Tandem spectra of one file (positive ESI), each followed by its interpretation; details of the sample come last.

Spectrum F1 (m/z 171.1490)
{"m_z": [89.071, 171.149, 72.045, 148.977, 152.071, 110.060, 83.086, 130.966, 56.965, 111.044], "I": [100, 98, 80, 41, 38, 19, 19, 15, 8, 6], "ann": ["C3H9N2O+ (C6H10 lost)", "C9H19N2O+ (precursor)", "C3H6NO+ (C6H13N lost)", "", "", "", "C6H11+ (C3H8N2O lost)", "", "", ""]}
Assignment: Tentatively 3-Cyclohexyl-1,1-dimethylurea, CN(C)C(=O)NC1CCCCC1 (C9H18N2O, [M+H]+). Estimated probability 0.56. Retention time: 0.8 min.
Chance of each structure for C9H18N2O [M+H]+: 0.56 3-Cyclohexyl-1,1-dimethylurea, CN(C)C(=O)NC1CCCCC1 | 0.44 not listed

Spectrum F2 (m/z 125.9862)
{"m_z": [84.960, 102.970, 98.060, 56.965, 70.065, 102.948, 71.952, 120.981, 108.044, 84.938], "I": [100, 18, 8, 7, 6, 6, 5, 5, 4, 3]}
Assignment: Probably not a sample metabolite as such: calcium adduct ion, CaC3H4NO2+. Estimated probability 0.65. Retention time: 0.8 min.

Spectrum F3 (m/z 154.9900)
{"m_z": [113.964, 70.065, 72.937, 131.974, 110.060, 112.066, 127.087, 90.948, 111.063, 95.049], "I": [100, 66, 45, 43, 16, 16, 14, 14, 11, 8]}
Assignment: Probably not a sample metabolite as such: iron adduct ion, FeC4H7N2O+. Estimated probability 0.95. Retention time: 0.8 min.

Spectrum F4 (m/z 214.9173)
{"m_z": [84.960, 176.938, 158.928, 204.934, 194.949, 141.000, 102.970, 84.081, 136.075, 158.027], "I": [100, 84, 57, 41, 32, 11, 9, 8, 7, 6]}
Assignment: Reads as inorganic or metal-containing ion. Estimated probability 0.80. Retention time: 0.8 min.

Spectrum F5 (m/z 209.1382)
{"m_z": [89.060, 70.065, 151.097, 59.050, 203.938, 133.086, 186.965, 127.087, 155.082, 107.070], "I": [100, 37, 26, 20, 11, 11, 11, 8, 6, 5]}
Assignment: Fragments with one fitting formula: 133.086 C6H13O3+, 127.087 C6H11N2O+, 89.060 C4H9O2+, 70.065 C4H8N+, 59.050 C3H7O+. Possible markers: 89.060 (polyethylene glycol unit), 70.065 (proline immonium). Retention time: 0.9 min.

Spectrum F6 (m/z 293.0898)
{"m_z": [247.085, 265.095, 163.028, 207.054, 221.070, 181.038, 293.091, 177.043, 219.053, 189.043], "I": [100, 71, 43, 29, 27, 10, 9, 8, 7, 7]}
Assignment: Losses from the precursor: CO to 265.095, CH2O2 to 247.085. Retention time: 0.9 min.

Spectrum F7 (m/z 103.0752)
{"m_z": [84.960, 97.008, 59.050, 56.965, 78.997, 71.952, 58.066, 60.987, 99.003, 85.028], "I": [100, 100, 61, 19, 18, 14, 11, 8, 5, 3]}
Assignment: Ion formula C5H11O2+; adduct and structure open. Some main peaks are unassigned, so the spectrum may be mixed. Retention time: 1.0 min.

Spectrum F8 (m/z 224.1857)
{"m_z": [70.065, 155.081, 127.087, 103.039, 71.069, 221.194, 127.947], "I": [100, 21, 7, 6, 5, 3, 3], "ann": ["C4H8N+", "", "", "C4H7O3+", "", "", ""]}
Assignment: Tentative composition C10H26NO4+. A better scan would help confirm this. Estimated probability 0.71. Retention time: 1.0 min.
Chance of each structure for C10H22O4 [M+NH4]+: 0.10 Triethylene glycol monobutyl ether, CCCCOCCOCCOCCO | 0.90 not listed

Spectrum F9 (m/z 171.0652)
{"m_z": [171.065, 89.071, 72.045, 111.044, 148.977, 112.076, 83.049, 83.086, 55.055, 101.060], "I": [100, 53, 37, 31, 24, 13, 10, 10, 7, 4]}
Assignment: Ion C8H11O4+, likely [M+H]+ of C8H10O4; structure open. Retention time: 1.0 min.

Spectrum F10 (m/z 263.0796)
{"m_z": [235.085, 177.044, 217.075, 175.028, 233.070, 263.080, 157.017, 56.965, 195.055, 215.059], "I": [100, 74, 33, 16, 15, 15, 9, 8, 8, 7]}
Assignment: Reads as metal adduct ion. Estimated probability 0.70. Retention time: 1.0 min.

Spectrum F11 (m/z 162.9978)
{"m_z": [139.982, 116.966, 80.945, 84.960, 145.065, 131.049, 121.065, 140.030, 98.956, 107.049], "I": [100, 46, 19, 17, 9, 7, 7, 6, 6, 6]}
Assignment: Reads as inorganic or metal-containing ion. Estimated probability 0.80. Retention time: 1.0 min.

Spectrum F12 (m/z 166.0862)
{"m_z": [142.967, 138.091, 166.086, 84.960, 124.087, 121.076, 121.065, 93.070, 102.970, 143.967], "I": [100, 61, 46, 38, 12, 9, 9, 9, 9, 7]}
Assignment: Ion formula C9H12NO2+; adduct and structure open. Some main peaks are unassigned, so the spectrum may be mixed. Retention time: 1.1 min.

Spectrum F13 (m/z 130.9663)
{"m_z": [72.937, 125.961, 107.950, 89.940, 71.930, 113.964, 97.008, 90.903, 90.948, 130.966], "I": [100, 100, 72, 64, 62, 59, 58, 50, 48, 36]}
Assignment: Probably not a sample metabolite as such: iron adduct ion, FeC2H5NO2+. Estimated probability 0.97. Retention time: 1.1 min.

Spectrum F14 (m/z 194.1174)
{"m_z": [194.117, 135.044, 58.066, 188.924, 136.048, 107.049, 84.960, 138.066, 185.796, 170.914], "I": [100, 61, 17, 4, 2, 1, 1, 1, 1, 1], "ann": ["C11H16NO2+ (precursor)", "C8H7O2+ (C3H9N lost)", "C3H8N+", "", "", "", "", "", "", ""]}
Assignment: Tentatively (4-carboxyphenyl)methyl-trimethylazanium, C[N+](C)(C)Cc1ccc(C(=O)O)cc1 (C11H16NO2, [M]+). Estimated probability 0.57. Retention time: 1.1 min.
Chance of each structure for C11H16NO2 [M]+: 0.57 (4-carboxyphenyl)methyl-trimethylazanium, C[N+](C)(C)Cc1ccc(C(=O)O)cc1 | 0.06 (3-carboxyphenyl)methyl-trimethylazanium, C[N+](C)(C)Cc1cccc(C(=O)O)c1 | 0.37 not listed

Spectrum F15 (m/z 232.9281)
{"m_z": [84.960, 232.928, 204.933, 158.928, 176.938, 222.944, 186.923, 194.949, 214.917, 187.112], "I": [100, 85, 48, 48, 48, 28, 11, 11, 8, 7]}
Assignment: Reads as inorganic or metal-containing ion. Estimated probability 0.80. Retention time: 1.1 min.

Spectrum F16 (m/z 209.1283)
{"m_z": [209.128, 186.965, 70.065, 203.938, 59.050, 89.060, 149.060, 185.927, 135.080, 147.091], "I": [100, 28, 26, 21, 8, 8, 8, 6, 6, 5], "ann": ["C11H17N2O2+ (precursor)", "", "C4H8N+", "", "C3H7O+", "", "C9H9O2+ (C2H8N2 lost)", "", "C9H11O+ (C2H6N2O lost)", "C9H11N2+ (C2H6O2 lost)"]}
Assignment: Tentative composition C11H17N2O2+. Estimated probability 0.61. Retention time: 1.2 min.

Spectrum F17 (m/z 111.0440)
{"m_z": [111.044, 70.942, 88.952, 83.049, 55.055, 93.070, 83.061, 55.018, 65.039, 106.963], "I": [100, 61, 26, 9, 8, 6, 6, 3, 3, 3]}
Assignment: Ion C6H7O2+, likely [M+H]+ of C6H6O2; structure open. Retention time: 1.2 min.

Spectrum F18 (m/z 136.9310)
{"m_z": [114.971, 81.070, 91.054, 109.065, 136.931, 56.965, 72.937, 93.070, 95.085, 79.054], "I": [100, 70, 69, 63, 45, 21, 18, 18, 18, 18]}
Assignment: Losses from the precursor: HPO3 to 56.965. Retention time: 1.2 min.

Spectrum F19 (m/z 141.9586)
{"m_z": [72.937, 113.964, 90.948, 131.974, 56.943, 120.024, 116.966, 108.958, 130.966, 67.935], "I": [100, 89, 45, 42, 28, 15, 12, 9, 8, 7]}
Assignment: Reads as inorganic or metal-containing ion. Estimated probability 0.80. Retention time: 1.2 min.

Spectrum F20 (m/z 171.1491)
{"m_z": [171.149, 89.071, 72.045, 148.977, 83.086, 130.967, 111.044, 55.055, 126.091, 148.019], "I": [100, 83, 56, 24, 16, 6, 5, 5, 4, 3], "ann": ["C9H19N2O+ (precursor)", "C3H9N2O+ (C6H10 lost)", "C3H6NO+ (C6H13N lost)", "", "C6H11+ (C3H8N2O lost)", "", "", "C4H7+", "C7H12NO+ (C2H7N lost)", ""]}
Assignment: Ion C9H19N2O+, likely [M+H]+ of C9H18N2O; structure open. Estimated probability 0.89. Retention time: 1.3 min.
Chance of each structure for C9H18N2O [M+H]+: 0.14 3-Cyclohexyl-1,1-dimethylurea, CN(C)C(=O)NC1CCCCC1 | 0.86 not listed

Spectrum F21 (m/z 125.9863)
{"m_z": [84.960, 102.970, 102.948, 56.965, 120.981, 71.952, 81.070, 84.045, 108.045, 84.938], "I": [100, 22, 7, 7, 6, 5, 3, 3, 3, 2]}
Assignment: Probably not a sample metabolite as such: calcium adduct ion, CaC3H4NO2+. Estimated probability 0.65. Retention time: 1.3 min.

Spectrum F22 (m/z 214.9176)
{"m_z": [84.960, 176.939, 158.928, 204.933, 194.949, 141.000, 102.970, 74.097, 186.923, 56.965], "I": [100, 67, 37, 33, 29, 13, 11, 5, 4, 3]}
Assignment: Reads as inorganic or metal-containing ion. Estimated probability 0.80. Retention time: 1.3 min.

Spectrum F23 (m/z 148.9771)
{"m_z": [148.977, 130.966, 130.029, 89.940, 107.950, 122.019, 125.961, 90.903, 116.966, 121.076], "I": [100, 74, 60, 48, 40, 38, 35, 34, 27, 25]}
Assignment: Reads as inorganic or metal-containing ion. Estimated probability 0.80. Retention time: 1.3 min.

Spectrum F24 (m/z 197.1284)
{"m_z": [197.129, 134.097, 174.985, 70.065, 179.118, 84.081, 169.133, 151.076, 169.839, 101.004], "I": [100, 60, 50, 36, 15, 12, 10, 10, 8, 7], "ann": ["C10H17N2O2+ (precursor)", "C9H12N+ (CH5NO2 lost)", "", "C4H8N+", "C10H15N2O+ (H2O lost)", "C5H10N+", "C9H17N2O+ (CO lost)", "C9H11O2+ (CH6N2 lost)", "", ""]}
Assignment: Tentatively alpha-Amino-1H-pyrrole-1-hexanoic acid, NC(CCCCn1cccc1)C(=O)O (C10H16N2O2, [M+H]+). Estimated probability 0.52. Retention time: 1.4 min.
Chance of each structure for C10H16N2O2 [M+H]+: 0.52 alpha-Amino-1H-pyrrole-1-hexanoic acid, NC(CCCCn1cccc1)C(=O)O | 0.04 Amyclenomycin, NC1C=CC(CCC(N)C(=O)O)C=C1 | 0.44 not listed

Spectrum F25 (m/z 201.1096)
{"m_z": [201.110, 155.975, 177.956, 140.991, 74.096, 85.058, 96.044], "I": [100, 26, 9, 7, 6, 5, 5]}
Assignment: Reads as inorganic or metal-containing ion. A better scan would help confirm this. Estimated probability 0.78. Retention time: 1.5 min.

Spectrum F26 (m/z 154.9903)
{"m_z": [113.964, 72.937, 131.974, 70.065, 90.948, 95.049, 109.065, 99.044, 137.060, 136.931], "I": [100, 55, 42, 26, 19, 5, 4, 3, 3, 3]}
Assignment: Reads as inorganic or metal-containing ion. Estimated probability 0.80. Retention time: 1.5 min.

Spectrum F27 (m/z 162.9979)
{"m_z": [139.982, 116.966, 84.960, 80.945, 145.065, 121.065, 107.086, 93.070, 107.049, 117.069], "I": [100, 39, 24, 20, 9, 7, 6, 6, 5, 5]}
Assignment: Reads as inorganic or metal-containing ion. Estimated probability 0.80. Retention time: 1.5 min.

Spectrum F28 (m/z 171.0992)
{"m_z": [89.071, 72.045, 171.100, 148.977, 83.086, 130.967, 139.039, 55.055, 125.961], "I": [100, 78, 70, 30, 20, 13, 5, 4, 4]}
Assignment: Tentative composition C7H16NaO3+. Another ion of the same compound would help confirm this. Retention time: 1.6 min.

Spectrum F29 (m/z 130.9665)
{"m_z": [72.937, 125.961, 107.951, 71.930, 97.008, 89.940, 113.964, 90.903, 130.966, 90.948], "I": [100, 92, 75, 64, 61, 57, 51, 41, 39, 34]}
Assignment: Probably not a sample metabolite as such: iron adduct ion, FeC2H5NO2+. Estimated probability 0.97. Retention time: 1.6 min.

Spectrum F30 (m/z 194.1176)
{"m_z": [194.118, 135.044, 58.066, 107.049, 136.048, 188.925, 84.960, 148.075, 138.066, 149.060], "I": [100, 58, 17, 3, 3, 2, 1, 1, 1, 1], "ann": ["C11H16NO2+ (precursor)", "C8H7O2+ (C3H9N lost)", "C3H8N+", "C7H7O+ (C4H9NO lost)", "", "", "", "", "", ""]}
Assignment: Tentatively (4-carboxyphenyl)methyl-trimethylazanium, C[N+](C)(C)Cc1ccc(C(=O)O)cc1 (C11H16NO2, [M]+). Estimated probability 0.58. Retention time: 1.6 min.
Chance of each structure for C11H16NO2 [M]+: 0.58 (4-carboxyphenyl)methyl-trimethylazanium, C[N+](C)(C)Cc1ccc(C(=O)O)cc1 | 0.06 (3-carboxyphenyl)methyl-trimethylazanium, C[N+](C)(C)Cc1cccc(C(=O)O)c1 | 0.36 not listed

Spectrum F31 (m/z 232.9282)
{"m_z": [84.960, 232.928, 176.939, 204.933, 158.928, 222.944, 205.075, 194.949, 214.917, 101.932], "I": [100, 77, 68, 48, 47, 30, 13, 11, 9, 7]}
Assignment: Reads as inorganic or metal-containing ion. Estimated probability 0.80. Retention time: 1.7 min.

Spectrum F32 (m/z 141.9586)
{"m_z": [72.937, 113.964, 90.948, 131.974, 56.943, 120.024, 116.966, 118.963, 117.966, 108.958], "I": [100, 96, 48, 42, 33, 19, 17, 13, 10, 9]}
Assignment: Reads as inorganic or metal-containing ion. Estimated probability 0.80. Retention time: 1.8 min.

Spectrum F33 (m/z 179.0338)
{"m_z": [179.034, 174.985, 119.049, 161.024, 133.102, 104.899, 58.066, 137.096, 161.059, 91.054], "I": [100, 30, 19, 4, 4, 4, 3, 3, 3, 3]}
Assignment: Ion C9H7O4+, likely [M+H]+ of C9H6O4; structure open. Retention time: 1.8 min.

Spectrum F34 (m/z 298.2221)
{"m_z": [89.060, 195.123, 253.165, 133.086, 103.039, 59.050, 151.096, 87.044, 104.856, 85.879], "I": [100, 63, 44, 39, 8, 7, 7, 5, 5, 5], "ann": ["C4H9O2+", "C8H19O5+", "C11H25O6+ (C2H7N lost)", "C6H13O3+", "C4H7O3+", "C3H7O+", "C6H15O4+", "C4H7O2+", "", ""]}
Assignment: Tentative composition C13H32NO6+. Estimated probability 0.61. Retention time: 1.8 min.

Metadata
Organism or sample type: Homo sapiens
Instrument: Q Exactive
Study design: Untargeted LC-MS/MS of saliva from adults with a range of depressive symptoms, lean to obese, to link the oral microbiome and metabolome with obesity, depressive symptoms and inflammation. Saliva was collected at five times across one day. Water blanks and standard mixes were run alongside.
Extract: 80% methanol
Material: saliva
Time: 19:00 h
Study: SEED - Saliva Dataset
MassIVE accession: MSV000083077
